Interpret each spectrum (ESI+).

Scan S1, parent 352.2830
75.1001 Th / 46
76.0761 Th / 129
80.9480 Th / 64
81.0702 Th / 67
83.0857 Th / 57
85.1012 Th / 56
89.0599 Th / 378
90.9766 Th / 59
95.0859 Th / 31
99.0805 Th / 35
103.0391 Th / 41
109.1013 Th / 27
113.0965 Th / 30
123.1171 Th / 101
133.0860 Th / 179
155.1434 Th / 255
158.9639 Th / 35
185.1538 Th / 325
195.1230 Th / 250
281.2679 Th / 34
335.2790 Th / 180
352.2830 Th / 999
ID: Fragment formulas: 185.1538 C11H21O2+, 155.1434 C10H19O+. Tentative composition C19H39NNaO3+. It comes off at 10.3 min.

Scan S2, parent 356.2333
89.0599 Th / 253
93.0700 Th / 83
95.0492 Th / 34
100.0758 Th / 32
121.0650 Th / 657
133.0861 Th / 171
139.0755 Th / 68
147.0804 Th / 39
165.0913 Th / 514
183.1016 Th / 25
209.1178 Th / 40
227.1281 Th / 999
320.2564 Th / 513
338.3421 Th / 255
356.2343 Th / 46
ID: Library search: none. No confident formula. Mass differences fit HCl to 320.2564. Fragments with one fitting formula: 165.0913 C10H13O2+, 133.0861 C6H13O3+, 121.0650 C8H9O+, 93.0700 C7H9+, 89.0599 C4H9O2+. Often a marker: 133.0861 (polyethylene glycol unit), 89.0599 (polyethylene glycol unit); isomers are possible. It comes off at 10.3 min.

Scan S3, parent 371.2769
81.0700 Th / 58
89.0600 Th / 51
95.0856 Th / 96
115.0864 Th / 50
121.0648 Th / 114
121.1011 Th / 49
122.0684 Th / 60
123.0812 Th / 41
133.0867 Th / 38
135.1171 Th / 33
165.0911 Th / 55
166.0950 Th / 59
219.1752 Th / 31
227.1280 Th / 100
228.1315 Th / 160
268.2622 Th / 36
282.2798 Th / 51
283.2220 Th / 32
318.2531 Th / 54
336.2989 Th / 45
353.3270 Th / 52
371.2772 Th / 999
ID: Ion formula C19H40NaO5+; adduct and structure open. Another ion of the same compound would help confirm this. It comes off at 10.5 min.

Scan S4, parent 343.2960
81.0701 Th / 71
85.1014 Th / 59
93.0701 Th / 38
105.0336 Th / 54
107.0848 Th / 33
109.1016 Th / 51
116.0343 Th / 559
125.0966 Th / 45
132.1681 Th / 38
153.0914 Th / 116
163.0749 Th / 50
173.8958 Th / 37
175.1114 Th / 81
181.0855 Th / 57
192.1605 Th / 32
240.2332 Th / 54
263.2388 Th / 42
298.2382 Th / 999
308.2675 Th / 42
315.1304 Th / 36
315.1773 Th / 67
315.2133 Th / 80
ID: Fragment formulas: 298.2382 C17H32NO3+, 175.1114 C12H15O+, 153.0914 C9H13O2+, 116.0343 C4H6NO3+. Tentative composition C19H39N2O3+. It comes off at 10.6 min.

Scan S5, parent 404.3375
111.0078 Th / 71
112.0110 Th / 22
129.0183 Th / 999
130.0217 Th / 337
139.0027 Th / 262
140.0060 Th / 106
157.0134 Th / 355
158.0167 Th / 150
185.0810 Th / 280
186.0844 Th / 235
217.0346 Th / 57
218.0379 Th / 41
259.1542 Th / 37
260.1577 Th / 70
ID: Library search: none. No confident formula. Fragments with one fitting formula: 157.0134 C6H5O5+, 129.0183 C5H5O4+, 111.0078 C5H3O3+. It comes off at 10.6 min.

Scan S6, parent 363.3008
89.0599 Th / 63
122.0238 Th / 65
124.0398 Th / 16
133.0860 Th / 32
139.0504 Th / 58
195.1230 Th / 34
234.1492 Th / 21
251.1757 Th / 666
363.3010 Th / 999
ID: Main product ions: 251.1757 C14H23N2O2+, 139.0504 C6H7N2O2+, 122.0238 C6H4NO2+. Tentative composition C22H39N2O2+. It comes off at 10.7 min.
Chance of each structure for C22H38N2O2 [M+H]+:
- CCCCCC(C)(C)NC1=CC(=O)C(NC(C)(C)CCCCC)=CC1=O, p=10%
- CCCCC(CC)CC1NC(=O)C2=C1C(=O)NC2CC(CC)CCCC, p=6%
- 4-(octylamino)-6-octyliminocyclohex-4-ene-1,3-dione, CCCCCCCCN=C1C=C(NCCCCCCCC)C(=O)CC1=O, p=3%
- none of these, p=81%

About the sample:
Source given for the study: Ocean Environmental Samples
Instrument: Q Exactive
Study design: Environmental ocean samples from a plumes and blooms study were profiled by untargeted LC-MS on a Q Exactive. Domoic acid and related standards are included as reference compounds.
This injection: method: Q Exactive LC-MS
Dataset: 220420 PlumesBlooms EnvMetabOrbi
